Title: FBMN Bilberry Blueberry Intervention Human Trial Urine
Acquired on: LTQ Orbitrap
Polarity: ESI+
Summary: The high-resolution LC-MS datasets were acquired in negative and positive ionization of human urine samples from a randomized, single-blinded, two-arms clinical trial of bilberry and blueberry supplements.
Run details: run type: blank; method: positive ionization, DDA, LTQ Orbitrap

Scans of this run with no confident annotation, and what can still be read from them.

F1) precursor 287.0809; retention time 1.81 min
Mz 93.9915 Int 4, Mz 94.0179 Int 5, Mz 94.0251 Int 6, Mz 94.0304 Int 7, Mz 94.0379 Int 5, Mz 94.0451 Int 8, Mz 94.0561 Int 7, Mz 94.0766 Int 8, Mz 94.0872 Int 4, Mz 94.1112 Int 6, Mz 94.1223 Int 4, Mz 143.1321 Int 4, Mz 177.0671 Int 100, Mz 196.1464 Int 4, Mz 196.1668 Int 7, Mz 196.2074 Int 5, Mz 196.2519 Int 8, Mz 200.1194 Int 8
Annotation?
Tentative composition C9H21O6P2+. This scan alone may not settle the call.
Peak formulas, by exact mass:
- 177.0671 C7H14O3P+
Structure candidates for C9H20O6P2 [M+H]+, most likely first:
- CCC1(COP(C)(=O)OC)COP(C)(=O)OC1 (0.24)
- none of these (0.76)

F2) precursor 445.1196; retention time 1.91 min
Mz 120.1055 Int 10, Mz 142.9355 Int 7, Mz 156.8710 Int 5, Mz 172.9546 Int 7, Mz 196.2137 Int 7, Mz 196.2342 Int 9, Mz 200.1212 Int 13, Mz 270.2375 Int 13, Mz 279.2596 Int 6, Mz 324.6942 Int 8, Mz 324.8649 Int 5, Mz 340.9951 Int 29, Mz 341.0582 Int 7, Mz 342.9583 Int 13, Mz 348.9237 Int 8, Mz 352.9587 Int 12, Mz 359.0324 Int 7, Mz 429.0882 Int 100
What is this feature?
Likely siloxane background ion. This scan alone may not settle the call.

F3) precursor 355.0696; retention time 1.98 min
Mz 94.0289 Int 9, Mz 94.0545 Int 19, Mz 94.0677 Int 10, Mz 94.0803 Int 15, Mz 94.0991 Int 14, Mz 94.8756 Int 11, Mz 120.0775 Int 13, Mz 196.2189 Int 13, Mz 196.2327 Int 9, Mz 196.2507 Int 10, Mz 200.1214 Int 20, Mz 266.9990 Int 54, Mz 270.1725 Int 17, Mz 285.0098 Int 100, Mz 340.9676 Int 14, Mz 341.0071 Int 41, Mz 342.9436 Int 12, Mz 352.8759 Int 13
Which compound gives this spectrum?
Likely siloxane background ion. This scan alone may not settle the call.

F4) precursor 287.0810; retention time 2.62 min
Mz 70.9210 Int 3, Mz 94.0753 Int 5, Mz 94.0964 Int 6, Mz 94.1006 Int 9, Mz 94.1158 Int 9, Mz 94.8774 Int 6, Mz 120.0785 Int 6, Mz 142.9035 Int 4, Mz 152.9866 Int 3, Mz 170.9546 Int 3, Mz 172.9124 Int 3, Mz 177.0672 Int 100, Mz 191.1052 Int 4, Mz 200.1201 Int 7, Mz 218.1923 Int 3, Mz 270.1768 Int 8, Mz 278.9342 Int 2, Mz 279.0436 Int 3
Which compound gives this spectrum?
Tentatively CCC1(COP(C)(=O)OC)COP(C)(=O)OC1 (C9H20O6P2, [M+H]+). This scan alone may not settle the call.
Peak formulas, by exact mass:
- 177.0672 C7H14O3P+
Structure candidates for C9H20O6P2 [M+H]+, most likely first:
- CCC1(COP(C)(=O)OC)COP(C)(=O)OC1 (0.52)
- none of these (0.48)

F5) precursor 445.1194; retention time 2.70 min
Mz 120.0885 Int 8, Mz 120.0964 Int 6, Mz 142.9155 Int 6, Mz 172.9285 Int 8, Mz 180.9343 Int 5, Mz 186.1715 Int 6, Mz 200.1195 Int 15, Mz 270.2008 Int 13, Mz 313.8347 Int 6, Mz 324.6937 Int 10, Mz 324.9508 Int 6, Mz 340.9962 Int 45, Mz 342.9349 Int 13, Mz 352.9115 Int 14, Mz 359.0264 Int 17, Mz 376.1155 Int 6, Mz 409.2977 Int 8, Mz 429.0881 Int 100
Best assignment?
Likely siloxane background ion. This scan alone may not settle the call.

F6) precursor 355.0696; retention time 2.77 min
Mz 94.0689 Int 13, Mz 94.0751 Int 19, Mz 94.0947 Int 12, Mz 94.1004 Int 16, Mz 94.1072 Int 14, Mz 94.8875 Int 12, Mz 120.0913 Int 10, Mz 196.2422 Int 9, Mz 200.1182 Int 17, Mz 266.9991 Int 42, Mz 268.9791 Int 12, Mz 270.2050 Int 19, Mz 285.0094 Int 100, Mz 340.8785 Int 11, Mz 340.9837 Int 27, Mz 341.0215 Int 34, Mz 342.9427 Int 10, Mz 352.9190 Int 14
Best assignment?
Likely siloxane background ion. This scan alone may not settle the call.

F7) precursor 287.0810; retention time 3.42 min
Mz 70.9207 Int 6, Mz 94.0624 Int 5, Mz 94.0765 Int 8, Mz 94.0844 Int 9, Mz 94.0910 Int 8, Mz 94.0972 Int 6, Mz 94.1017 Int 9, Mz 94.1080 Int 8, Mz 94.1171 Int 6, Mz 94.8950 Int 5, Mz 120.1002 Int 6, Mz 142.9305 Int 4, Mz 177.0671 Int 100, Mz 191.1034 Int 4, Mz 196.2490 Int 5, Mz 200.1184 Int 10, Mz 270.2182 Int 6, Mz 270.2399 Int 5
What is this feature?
Tentative composition C9H21O6P2+. This scan alone may not settle the call.
Peak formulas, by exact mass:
- 177.0671 C7H14O3P+
Structure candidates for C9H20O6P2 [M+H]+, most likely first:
- CCC1(COP(C)(=O)OC)COP(C)(=O)OC1 (0.24)
- none of these (0.76)

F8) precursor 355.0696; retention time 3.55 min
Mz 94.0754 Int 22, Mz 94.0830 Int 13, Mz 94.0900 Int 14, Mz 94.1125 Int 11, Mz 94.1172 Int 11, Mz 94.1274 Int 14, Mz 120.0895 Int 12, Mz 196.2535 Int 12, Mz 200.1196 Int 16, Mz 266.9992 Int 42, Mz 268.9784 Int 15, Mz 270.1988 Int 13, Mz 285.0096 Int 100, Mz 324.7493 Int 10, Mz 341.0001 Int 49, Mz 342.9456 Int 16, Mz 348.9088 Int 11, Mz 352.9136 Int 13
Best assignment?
Likely siloxane background ion. This scan alone may not settle the call.

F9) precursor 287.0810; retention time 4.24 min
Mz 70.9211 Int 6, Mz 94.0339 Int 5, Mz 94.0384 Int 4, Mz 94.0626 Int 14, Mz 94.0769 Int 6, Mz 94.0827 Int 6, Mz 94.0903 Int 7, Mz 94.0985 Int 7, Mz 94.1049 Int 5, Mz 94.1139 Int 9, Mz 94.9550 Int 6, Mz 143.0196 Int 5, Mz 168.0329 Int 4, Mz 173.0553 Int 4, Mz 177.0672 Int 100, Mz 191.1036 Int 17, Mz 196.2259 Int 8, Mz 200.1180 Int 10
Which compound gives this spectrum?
Tentative composition C9H21O6P2+. This scan alone may not settle the call.
Peak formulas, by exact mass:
- 177.0672 C7H14O3P+
Structure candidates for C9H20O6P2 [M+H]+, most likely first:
- CCC1(COP(C)(=O)OC)COP(C)(=O)OC1 (0.32)
- none of these (0.68)

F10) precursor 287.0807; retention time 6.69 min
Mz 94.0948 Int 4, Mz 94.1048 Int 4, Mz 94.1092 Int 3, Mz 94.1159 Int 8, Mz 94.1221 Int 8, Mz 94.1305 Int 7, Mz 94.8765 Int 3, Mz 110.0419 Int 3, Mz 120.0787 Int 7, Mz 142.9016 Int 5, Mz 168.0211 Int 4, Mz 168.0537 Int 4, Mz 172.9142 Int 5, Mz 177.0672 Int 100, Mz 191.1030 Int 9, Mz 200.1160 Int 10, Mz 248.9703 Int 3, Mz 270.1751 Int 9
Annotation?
Tentatively CCC1(COP(C)(=O)OC)COP(C)(=O)OC1 (C9H20O6P2, [M+H]+). This scan alone may not settle the call.
Peak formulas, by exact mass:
- 177.0672 C7H14O3P+
Structure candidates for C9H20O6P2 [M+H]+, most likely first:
- CCC1(COP(C)(=O)OC)COP(C)(=O)OC1 (0.61)
- none of these (0.39)

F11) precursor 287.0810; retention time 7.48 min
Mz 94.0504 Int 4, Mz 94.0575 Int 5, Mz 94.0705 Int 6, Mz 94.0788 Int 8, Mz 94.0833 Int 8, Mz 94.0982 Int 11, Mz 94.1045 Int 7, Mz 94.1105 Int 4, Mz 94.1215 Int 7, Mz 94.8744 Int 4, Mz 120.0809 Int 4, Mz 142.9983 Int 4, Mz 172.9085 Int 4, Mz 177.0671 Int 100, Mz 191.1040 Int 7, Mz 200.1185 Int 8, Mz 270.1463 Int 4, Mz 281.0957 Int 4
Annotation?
Tentative composition C9H21O6P2+. This scan alone may not settle the call.
Peak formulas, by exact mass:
- 177.0671 C7H14O3P+
Structure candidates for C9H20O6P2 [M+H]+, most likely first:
- CCC1(COP(C)(=O)OC)COP(C)(=O)OC1 (0.24)
- none of these (0.76)

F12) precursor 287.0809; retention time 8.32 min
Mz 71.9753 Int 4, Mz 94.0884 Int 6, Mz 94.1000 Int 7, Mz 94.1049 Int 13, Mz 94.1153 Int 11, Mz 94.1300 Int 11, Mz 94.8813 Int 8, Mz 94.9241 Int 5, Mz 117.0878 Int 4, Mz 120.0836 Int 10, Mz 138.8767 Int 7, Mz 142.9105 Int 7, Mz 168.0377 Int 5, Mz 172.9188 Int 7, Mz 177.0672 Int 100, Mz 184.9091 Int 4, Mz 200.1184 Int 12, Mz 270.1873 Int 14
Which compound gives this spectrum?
Ion C9H21O6P2+, likely [M+H]+ of C9H20O6P2; structure open. This scan alone may not settle the call.
Peak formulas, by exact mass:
- 177.0672 C7H14O3P+
Structure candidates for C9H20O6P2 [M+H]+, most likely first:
- CCC1(COP(C)(=O)OC)COP(C)(=O)OC1 (0.24)
- none of these (0.76)

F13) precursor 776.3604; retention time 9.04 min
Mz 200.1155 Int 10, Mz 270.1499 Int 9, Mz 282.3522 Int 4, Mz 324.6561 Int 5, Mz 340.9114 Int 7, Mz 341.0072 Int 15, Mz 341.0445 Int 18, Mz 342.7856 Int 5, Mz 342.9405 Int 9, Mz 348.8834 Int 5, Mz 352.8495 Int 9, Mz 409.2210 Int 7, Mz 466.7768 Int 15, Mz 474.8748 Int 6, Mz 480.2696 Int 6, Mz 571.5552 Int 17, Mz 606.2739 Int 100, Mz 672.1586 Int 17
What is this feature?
Tentatively Cobicistat, CC(C)c1nc(CN(C)C(=O)NC(CCN2CCOCC2)C(=O)NC(CCC(Cc2ccccc2)NC(=O)OCc2cncs2)Cc2ccccc2)cs1 (C40H53N7O5S2, [M+H]+). Likely class: Carboxylic acids and derivatives.
Peak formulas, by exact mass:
- 606.2739 C32H40N5O5S+
Structure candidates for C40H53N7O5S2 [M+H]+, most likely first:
- Cobicistat, CC(C)c1nc(CN(C)C(=O)NC(CCN2CCOCC2)C(=O)NC(CCC(Cc2ccccc2)NC(=O)OCc2cncs2)Cc2ccccc2)cs1 (0.56)
- CC(C)c1nc(CN(C)C(=O)NC(CCN2CCC(O)C2)C(=O)NC(CCC(Cc2ccccc2)NC(=O)OCc2cncs2)Cc2ccccc2)cs1 (0.04)
- none of these (0.40)

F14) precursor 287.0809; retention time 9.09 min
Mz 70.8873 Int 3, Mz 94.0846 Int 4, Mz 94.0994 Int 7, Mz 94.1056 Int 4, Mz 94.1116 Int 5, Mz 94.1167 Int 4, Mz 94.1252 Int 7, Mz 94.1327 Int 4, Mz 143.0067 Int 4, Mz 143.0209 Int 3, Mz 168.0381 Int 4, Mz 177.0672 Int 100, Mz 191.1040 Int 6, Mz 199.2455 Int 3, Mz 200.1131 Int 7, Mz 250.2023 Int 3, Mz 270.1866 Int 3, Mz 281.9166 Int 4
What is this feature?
Tentative composition C9H21O6P2+. This scan alone may not settle the call.
Peak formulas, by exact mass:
- 177.0672 C7H14O3P+
Structure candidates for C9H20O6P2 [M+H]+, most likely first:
- CCC1(COP(C)(=O)OC)COP(C)(=O)OC1 (0.25)
- none of these (0.75)

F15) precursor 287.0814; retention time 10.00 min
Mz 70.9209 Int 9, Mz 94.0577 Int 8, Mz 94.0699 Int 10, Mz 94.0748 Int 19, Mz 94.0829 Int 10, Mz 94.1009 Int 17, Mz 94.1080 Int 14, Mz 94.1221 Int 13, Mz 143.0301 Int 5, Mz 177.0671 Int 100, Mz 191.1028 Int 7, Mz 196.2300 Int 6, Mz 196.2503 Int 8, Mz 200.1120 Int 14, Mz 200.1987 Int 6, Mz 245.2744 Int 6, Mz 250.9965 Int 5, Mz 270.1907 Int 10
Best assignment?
Tentative composition C9H21O6P2+. This scan alone may not settle the call. Much of the strong signal is not assigned to this ion.

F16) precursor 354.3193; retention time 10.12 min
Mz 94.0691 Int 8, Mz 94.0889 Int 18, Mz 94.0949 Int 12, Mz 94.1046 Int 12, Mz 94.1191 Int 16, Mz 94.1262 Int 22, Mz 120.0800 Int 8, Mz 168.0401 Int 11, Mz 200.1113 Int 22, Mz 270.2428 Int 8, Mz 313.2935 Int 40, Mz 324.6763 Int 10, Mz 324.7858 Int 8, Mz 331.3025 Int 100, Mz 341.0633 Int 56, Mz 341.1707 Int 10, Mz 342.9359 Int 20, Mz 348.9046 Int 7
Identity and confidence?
Not annotated.

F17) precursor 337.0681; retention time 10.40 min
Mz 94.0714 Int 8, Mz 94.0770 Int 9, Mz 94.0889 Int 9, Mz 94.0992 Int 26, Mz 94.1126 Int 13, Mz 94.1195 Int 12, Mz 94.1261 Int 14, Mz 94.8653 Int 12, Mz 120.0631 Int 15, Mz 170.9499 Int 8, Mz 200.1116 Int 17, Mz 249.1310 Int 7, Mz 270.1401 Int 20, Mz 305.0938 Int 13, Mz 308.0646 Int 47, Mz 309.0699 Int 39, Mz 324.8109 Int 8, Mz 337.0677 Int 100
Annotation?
Tentative composition C17H14NaO6+.

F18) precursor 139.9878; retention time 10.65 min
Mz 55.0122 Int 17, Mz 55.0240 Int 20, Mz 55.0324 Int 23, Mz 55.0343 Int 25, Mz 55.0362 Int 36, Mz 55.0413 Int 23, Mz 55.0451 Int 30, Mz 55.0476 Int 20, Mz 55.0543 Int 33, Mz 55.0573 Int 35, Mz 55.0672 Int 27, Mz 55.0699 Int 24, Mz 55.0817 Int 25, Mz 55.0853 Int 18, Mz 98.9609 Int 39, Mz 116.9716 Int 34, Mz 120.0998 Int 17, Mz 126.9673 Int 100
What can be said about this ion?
No confident match or formula.

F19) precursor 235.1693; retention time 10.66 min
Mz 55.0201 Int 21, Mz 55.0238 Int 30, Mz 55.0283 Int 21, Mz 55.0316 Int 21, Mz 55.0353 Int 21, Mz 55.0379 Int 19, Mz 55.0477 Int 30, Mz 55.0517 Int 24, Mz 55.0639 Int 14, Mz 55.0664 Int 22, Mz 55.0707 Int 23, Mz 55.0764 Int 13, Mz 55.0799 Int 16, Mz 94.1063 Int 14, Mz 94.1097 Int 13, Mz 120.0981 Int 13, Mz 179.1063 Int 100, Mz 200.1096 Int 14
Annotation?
Tentative composition C15H23O2+. Much of the strong signal is not assigned to this ion.

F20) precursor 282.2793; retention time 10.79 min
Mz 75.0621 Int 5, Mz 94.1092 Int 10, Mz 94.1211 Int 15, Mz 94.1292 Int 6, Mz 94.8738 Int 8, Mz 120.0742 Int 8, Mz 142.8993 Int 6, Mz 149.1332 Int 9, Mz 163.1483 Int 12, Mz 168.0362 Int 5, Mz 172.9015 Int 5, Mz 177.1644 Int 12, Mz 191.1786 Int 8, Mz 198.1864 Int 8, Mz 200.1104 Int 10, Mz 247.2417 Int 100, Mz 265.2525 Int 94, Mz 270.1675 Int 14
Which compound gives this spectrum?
Ion formula C18H36NO+; adduct and structure open. This scan alone may not settle the call.
Peak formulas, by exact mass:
- 247.2417 C18H31+
- 265.2525 C18H33O+

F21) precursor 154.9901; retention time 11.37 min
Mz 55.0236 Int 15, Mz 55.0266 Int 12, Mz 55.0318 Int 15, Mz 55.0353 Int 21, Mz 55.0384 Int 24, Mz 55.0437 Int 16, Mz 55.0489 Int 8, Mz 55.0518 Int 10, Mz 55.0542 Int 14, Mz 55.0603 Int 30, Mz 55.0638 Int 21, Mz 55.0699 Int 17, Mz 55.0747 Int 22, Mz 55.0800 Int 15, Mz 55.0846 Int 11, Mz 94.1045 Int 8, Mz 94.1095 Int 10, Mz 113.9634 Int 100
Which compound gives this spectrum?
Likely inorganic or metal-containing ion. This scan alone may not settle the call.
